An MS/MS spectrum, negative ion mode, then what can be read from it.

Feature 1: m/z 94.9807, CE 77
59.9674 5
76.9702 100 CHO2S- (H2O lost)
94.9808 45 precursor
Call: Ion formula CH3O3S-; adduct and structure open. A better scan would help confirm this. Elutes at 1120 s.
Structure candidates for CH4O3S [M-H]-, most likely first: Methanesulfonic acid, CS(=O)(=O)O (0.26); C=S(=O)(O)O (0.03); something else (0.71)

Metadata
Species: Escherichia coli
MS platform: Thermo Orbitrap Exploris 240
Preparation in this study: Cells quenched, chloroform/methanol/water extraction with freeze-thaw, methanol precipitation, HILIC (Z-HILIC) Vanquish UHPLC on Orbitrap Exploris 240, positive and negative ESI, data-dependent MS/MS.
Time: 2 h
Material: bacterial cell pellet
Strain: clinical isolate
Dose: 4x MIC
Project: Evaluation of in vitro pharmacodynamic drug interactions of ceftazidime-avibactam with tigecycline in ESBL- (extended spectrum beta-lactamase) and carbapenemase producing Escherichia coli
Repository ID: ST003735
